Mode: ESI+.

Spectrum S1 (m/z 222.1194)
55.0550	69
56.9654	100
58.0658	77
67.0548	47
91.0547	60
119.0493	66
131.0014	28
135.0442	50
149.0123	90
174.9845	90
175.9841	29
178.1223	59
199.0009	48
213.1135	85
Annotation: Formula: undetermined. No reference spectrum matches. Elutes at 4.4 min.

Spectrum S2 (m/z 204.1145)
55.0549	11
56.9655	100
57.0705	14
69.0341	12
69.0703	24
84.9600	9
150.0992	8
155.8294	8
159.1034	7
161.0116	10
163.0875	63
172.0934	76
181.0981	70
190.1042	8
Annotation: Small ions: 69.0703 C5H9+, 69.0341 C4H5O+, 57.0705 C4H9+, 55.0549 C4H7+. Formula: undetermined. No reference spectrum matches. Elutes at 5.3 min.

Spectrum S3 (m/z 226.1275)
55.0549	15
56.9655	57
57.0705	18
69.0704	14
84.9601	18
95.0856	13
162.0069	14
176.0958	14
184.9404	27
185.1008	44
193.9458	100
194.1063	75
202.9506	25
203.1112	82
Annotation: Small ions: 95.0856 C7H11+, 69.0704 C5H9+, 57.0705 C4H9+, 55.0549 C4H7+. Formula: undetermined. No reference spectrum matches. Elutes at 5.1 min.

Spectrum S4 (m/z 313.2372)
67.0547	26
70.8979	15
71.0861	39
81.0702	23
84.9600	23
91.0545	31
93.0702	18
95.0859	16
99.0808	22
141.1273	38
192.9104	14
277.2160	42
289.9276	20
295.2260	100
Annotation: Ion formula probably C18H33O4+. Elutes at 5.0 min.
Structure candidates for C18H32O4 [M+H]+, most likely first: CCCCCC(=O)CCCC(=O)CCCCCCCC(=O)O (in silico) 0.09 | none of these 0.91
Assigned peaks: 277.2160 C18H29O2+ loss of 2 H2O | 141.1273 C9H17O+ | 99.0808 C6H11O+ | 95.0859 C7H11+ | 93.0702 C7H9+ | 91.0545 C7H7+ | 81.0702 C6H9+ | 71.0861 C5H11+ | 67.0547 C5H7+

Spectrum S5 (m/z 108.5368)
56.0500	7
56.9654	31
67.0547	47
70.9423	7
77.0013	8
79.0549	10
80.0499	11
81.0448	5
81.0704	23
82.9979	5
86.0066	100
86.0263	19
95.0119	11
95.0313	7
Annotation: Formula: undetermined. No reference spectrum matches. Elutes at 3.2 min.

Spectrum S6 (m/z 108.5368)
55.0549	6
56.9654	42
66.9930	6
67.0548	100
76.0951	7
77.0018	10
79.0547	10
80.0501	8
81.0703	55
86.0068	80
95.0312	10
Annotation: Formula: undetermined. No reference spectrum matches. Elutes at 1.6 min.

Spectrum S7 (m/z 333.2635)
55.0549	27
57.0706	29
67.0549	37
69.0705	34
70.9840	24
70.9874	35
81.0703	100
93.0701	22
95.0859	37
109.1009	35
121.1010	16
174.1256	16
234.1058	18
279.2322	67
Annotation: Ion formula probably C18H37O5+. Elutes at 5.2 min.
Structure candidates for C18H36O5 [M+H]+, most likely first: Isophloionolic acid, O=C(O)CCCCCCCC(O)C(O)CCCCCCCCO 0.21 | 9,10,12-trihydroxyoctadecanoic acid, CCCCCCC(O)CC(O)C(O)CCCCCCCC(=O)O 0.06 | 7,10,12-trihydroxyoctadecanoic acid, CCCCCCC(O)CC(O)CCC(O)CCCCCC(=O)O 0.03 | none of these 0.70
Assigned peaks: 279.2322 C18H31O2+ loss of 3 H2O | 121.1010 C9H13+ | 109.1009 C8H13+ | 95.0859 C7H11+ | 93.0701 C7H9+ | 81.0703 C6H9+ | 69.0705 C5H9+ | 67.0549 C5H7+ | 57.0706 C4H9+ | 55.0549 C4H7+

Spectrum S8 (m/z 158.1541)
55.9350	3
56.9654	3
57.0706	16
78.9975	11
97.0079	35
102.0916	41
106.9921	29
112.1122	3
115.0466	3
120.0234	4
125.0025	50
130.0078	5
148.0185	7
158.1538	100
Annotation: Likely formula C9H19NO ([M+H]+, ion C9H20NO+). Elutes at 4.7 min.

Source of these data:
MS platform: Q Exactive Plus
Material: backyard soil
Setting: city: Ladera Ranch
Method: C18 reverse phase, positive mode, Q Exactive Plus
State: CA
Extract: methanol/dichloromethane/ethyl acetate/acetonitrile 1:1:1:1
Data set: Universtiy of Oklahoma USA soils 2019
Tags: soil, citizen science
